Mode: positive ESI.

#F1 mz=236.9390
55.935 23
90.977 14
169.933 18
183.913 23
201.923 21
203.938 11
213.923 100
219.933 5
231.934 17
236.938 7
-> Likely inorganic or metal-containing ion. Retention 6 s.

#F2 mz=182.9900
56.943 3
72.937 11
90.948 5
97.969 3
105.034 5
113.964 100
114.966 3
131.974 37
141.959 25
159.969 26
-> Likely inorganic or metal-containing ion. Retention 5 s.

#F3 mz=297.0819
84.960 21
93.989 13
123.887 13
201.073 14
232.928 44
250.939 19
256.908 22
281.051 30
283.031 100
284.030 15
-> Likely metal adduct ion. A better scan would help confirm this. Retention 3 s.

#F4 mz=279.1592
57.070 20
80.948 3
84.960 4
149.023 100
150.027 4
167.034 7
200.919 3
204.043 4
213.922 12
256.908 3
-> Likely formula C16H22O4 ([M+H]+, ion C16H23O4+). Class: Benzene and substituted derivatives. Retention 6 s.
Annotated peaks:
- 57.070 C4H9+
- 149.023 C8H5O3+ (loss of C8H18O)
- 167.034 C8H7O4+ (loss of C8H16)
Structure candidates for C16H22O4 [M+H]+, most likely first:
- Dibutyl phthalate, CCCCOC(=O)c1ccccc1C(=O)OCCCC, p=0.30
- Diisobutyl phthalate, CC(C)COC(=O)c1ccccc1C(=O)OCC(C)C, p=0.06
- something else, p=0.64

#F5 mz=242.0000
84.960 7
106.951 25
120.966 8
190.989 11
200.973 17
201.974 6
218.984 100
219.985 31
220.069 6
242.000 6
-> Likely inorganic or metal-containing ion. A better scan would help confirm this. Retention 15 s.

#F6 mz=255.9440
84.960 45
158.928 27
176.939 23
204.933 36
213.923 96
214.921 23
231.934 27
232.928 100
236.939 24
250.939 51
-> Likely inorganic or metal-containing ion. Retention 7 s.

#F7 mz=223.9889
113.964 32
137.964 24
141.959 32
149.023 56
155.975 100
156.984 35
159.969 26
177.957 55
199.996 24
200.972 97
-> Likely inorganic or metal-containing ion. Retention 6 s.

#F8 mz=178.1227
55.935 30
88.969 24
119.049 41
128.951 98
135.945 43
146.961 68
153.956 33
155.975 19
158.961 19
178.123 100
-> Ion formula C11H16NO+; adduct and structure open. Much of the strong signal is not assigned to this ion. Retention 4 s.

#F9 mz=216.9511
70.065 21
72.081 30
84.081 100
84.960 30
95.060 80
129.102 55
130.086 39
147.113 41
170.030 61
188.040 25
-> No annotation. Retention 15 s.

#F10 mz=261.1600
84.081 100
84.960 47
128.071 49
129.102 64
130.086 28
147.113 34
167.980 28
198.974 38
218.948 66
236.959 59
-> Low-mass fragments fit 130.086 C6H12NO2+, 84.081 C5H10N+. Retention 14 s.

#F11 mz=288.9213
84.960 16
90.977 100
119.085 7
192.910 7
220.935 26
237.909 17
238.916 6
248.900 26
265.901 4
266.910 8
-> Likely inorganic or metal-containing ion. Retention 6 s.

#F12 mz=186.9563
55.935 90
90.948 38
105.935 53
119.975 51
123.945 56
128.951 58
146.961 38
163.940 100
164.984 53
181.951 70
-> Likely inorganic or metal-containing ion. Retention 5 s.

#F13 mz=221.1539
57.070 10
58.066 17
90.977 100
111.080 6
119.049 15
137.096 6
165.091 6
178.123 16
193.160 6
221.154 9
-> Ion formula C14H21O2+; adduct and structure open. Much of the strong signal is not assigned to this ion. Retention 3 s.

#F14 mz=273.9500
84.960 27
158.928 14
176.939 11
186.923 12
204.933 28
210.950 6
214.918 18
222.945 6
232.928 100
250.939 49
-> Likely inorganic or metal-containing ion. Retention 9 s.

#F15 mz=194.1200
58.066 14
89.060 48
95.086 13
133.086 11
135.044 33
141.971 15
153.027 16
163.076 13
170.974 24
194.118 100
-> Likely formula C11H15NO2 ([M+H]+, ion C11H16NO2+). Retention 7 s.
Annotated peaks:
- 58.066 C3H8N+ (loss of C8H8O2)
- 95.086 C7H11+ (loss of C4H5NO2)
- 135.044 C8H7O2+ (loss of C3H9N)
- 163.076 C10H11O2+ (loss of CH5N)
- 194.118 C11H16NO2+ (precursor)

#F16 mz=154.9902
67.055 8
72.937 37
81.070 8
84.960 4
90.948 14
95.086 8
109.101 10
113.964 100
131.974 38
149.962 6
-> Likely inorganic or metal-containing ion. Retention 6 s.

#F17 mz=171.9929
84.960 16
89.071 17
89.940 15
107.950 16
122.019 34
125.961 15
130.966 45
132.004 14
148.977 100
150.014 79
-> Likely inorganic or metal-containing ion. Retention 6 s.

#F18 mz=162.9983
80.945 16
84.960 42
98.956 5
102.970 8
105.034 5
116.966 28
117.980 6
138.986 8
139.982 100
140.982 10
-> Likely inorganic or metal-containing ion. Retention 5 s.

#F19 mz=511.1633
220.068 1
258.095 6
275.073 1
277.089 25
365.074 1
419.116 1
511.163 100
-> Tentative composition C18H32NaO15+. Retention 17 s.
Annotated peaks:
- 277.089 C9H18NaO8+
- 511.163 C18H32NaO15+ (precursor)

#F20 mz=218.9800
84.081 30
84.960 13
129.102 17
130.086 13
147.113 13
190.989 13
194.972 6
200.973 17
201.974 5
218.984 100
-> Likely inorganic or metal-containing ion. A better scan would help confirm this. Retention 14 s.

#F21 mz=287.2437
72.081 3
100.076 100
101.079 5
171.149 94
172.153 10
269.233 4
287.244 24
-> [M+H]+ of C14H30N4O2, probably N1,N12-Diacetylspermine, CC(=O)NCCCNCCCCNCCCNC(C)=O. Class: Carboximidic acids and derivatives. Retention 16 s.
Annotated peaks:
- 100.076 C5H10NO+ (piece *CCCNC(C)=O)
- 171.149 C9H19N2O+ (piece *CCCCNCCCNC(C)=O)
- 269.233 C14H29N4O+ (loss of H2O)
- 287.244 C14H31N4O2+ (precursor)
Structure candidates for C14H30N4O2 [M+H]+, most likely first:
- N1,N12-Diacetylspermine, CC(=O)NCCCNCCCCNCCCNC(C)=O, p=0.73
- something else, p=0.27

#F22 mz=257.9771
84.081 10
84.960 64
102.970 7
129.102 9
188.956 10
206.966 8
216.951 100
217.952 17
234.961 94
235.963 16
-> Likely inorganic or metal-containing ion. Retention 14 s.

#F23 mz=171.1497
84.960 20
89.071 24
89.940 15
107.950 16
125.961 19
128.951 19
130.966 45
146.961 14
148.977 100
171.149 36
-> Tentative composition C9H19N2O+. Much of the strong signal is not assigned to this ion. Retention 10 s.

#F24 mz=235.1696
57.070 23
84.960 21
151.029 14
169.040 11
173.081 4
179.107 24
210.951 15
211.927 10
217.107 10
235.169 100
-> Tentatively 3,5-Ditert-butyl-4-hydroxybenzaldehyde, CC(C)(C)c1cc(C=O)cc(C(C)(C)C)c1O (C15H22O2, [M+H]+). Retention 7 s.

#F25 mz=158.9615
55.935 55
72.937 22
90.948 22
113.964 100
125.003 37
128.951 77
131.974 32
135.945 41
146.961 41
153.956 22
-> Likely inorganic or metal-containing ion. Retention 4 s.

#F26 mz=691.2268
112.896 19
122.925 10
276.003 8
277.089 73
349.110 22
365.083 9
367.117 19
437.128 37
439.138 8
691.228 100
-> Likely formula C24H44O21 ([M+Na]+, ion C24H44NaO21+). Retention 16 s.
Annotated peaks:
- 277.089 C9H18NaO8+
- 349.110 C12H22NaO10+
- 437.128 C15H26NaO13+
- 691.228 C24H44NaO21+ (precursor)
Structure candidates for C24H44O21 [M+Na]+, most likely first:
- OCC(O)C(O)C(OC1(CO)OC(COC2OC(CO)C(O)C(O)C2O)C(O)C1O)C(O)COC1OC(CO)C(O)C(O)C1O, p=0.05
- OCC(O)C(OC1(CO)OC(COC2OC(CO)C(O)C(O)C2O)C(O)C1O)C(O)C(O)COC1OC(CO)C(O)C(O)C1O, p=0.04
- OCC(O)C(O)C(O)C(O)COC1OC(C(CO)OC2OC(C(CO)OC3OC(C(O)CO)C(O)C3O)C(O)C2O)C(O)C1O, p=0.04
- something else, p=0.87

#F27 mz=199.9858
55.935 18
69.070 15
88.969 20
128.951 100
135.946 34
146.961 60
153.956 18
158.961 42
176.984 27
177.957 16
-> Likely inorganic or metal-containing ion. Retention 5 s.

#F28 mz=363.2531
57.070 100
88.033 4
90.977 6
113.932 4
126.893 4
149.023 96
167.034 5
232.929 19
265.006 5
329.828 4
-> [M+H]+ of C22H34O4; a weak lead is Diheptyl phthalate, CCCCCCCOC(=O)c1ccccc1C(=O)OCCCCCCC or something close to it. Class: Benzene and substituted derivatives. Retention 9 s.
Annotated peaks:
- 57.070 C4H9+
- 149.023 C8H5O3+
- 167.034 C8H7O4+ (loss of C14H28)
Structure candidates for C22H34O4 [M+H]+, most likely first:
- Diisoheptyl phthalate, CC(C)CCCCOC(=O)c1ccccc1C(=O)OCCCCC(C)C, p=0.30
- Diheptyl phthalate, CCCCCCCOC(=O)c1ccccc1C(=O)OCCCCCCC, p=0.13
- bis(4,4-dimethylpentyl) benzene-1,2-dicarboxylate, CC(C)(C)CCCOC(=O)c1ccccc1C(=O)OCCCC(C)(C)C, p=0.08
- bis(2-ethylpentyl) benzene-1,2-dicarboxylate, CCCC(CC)COC(=O)c1ccccc1C(=O)OCC(CC)CCC, p=0.05
- bis(4-methylhexyl) benzene-1,2-dicarboxylate, CCC(C)CCCOC(=O)c1ccccc1C(=O)OCCCC(C)CC, p=0.05
- something else, p=0.39

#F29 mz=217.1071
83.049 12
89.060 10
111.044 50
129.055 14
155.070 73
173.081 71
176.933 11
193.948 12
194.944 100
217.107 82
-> Tentative composition C10H17O5+. A better scan would help confirm this. Retention 3 s.
Annotated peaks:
- 83.049 C5H7O+ (loss of C5H10O4)
- 89.060 C4H9O2+ (loss of C6H8O3)
- 111.044 C6H7O2+ (loss of C4H10O3)
- 129.055 C6H9O3+ (loss of C4H8O2)
- 155.070 C8H11O3+ (loss of C2H6O2)
- 173.081 C8H13O4+ (loss of C2H4O)
- 217.107 C10H17O5+ (precursor)

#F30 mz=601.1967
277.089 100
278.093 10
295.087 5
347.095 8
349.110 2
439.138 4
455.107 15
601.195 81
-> Likely formula C21H38O18 ([M+Na]+, ion C21H38NaO18+). Class: Glycerolipids. Retention 17 s.
Annotated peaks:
- 277.089 C9H18NaO8+
- 347.095 C12H20NaO10+
- 601.195 C21H38NaO18+ (precursor)

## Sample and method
Sample origin: Rattus norvegicus
Acquired on: Q Exactive
This injection: material: feces
Study: ONR RatStudy
Repository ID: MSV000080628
